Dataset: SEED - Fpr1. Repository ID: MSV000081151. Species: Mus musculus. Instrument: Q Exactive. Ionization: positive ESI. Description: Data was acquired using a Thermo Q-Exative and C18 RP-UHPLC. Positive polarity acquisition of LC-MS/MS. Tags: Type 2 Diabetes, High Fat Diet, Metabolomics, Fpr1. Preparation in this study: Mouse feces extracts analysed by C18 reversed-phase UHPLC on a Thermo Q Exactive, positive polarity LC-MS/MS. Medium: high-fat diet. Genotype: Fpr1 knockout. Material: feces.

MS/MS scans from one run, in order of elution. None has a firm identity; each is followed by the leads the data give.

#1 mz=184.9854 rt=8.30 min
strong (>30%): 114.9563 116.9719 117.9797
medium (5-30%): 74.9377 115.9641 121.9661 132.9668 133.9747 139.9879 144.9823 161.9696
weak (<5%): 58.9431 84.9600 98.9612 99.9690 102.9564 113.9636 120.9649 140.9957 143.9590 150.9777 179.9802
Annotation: Likely inorganic or metal-containing ion. Confidence 0.80.

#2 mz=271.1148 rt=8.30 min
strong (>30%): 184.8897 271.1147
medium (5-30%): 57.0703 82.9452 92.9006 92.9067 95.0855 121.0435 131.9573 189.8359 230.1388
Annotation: By mass alone: 95.0855 C7H11+, 57.0703 C4H9+. Formula: undetermined. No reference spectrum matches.

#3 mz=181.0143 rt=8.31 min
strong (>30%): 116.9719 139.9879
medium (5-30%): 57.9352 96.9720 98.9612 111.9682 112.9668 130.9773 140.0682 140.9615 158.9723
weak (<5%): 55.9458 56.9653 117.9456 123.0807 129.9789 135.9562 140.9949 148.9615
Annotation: Likely inorganic or metal-containing ion. Confidence 0.80.

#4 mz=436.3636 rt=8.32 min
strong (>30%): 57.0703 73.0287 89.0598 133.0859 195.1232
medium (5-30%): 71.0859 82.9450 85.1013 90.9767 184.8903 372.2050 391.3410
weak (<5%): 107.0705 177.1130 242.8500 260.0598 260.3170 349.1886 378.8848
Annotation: Ion C23H50NO6+, likely [M+NH4]+ of C23H46O6; structure open. Class: Carboxylic acids and derivatives. Confidence 0.90.
Peaks: 391.3410 C22H47O5+ loss of CH3NO; 195.1232 C8H19O5+; 107.0705 C4H11O3+; 85.1013 C6H13+; 73.0287 C3H5O2+; 71.0859 C5H11+; 57.0703 C4H9+
Possible structures for C23H46O6 [M+NH4]+ (probability): CCCCCCCCCCCCCCOCCOCCOCCOCCOC=O (in silico): 0.21; none of these: 0.79

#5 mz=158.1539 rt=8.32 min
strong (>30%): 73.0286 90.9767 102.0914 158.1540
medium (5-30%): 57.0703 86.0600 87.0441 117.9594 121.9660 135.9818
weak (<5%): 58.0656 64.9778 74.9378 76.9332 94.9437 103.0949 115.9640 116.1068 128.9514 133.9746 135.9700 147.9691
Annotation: Best ion formula, uncertain: C9H20NO+.

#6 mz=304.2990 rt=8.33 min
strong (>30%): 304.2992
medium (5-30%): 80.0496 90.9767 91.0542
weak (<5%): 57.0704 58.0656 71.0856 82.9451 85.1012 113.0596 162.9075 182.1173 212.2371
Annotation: Tentatively Benzododecinium, CCCCCCCCCCCC[N+](C)(C)Cc1ccccc1 or a related isomer (C21H38N, [M]+). Confidence 0.52.
Peaks: 304.2992 C21H38N+ (precursor); 212.2371 C14H30N+ loss of C7H8; 91.0542 C7H7+; 85.1012 C6H13+; 80.0496 C5H6N+; 71.0856 C5H11+; 58.0656 C3H8N+; 57.0704 C4H9+
Possible structures for C21H38N [M]+ (probability): Benzododecinium, CCCCCCCCCCCC[N+](C)(C)Cc1ccccc1: 0.52; Cetylpyridinium, CCCCCCCCCCCCCCCC[n+]1ccccc1: 0.10; none of these: 0.38

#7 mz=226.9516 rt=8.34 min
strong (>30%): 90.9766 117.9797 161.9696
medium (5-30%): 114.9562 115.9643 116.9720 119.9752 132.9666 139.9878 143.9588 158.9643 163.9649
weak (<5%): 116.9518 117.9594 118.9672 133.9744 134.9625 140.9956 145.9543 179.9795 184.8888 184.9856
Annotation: Likely inorganic or metal-containing ion. Confidence 0.80.

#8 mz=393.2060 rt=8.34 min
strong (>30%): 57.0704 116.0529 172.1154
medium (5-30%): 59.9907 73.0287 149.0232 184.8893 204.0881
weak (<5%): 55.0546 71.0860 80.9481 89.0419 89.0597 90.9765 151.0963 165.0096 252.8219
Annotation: Ion C18H37N2OS3+, likely [M+H]+ of C18H36N2OS3; structure open. Confidence 0.87.
Peaks: 204.0881 C9H18NS2+; 172.1154 C9H18NS+; 116.0529 C5H10NS+; 59.9907 CH2NS+; 57.0704 C4H9+
Possible structures for C18H36N2OS3 [M+H]+ (probability): CCCCN(CCCC)C(=O)SSC(=S)N(CCCC)CCCC (in silico): 0.16; CCCCN(CCCC)C(=S)S(=O)C(=S)N(CCCC)CCCC (in silico): 0.03; none of these: 0.81
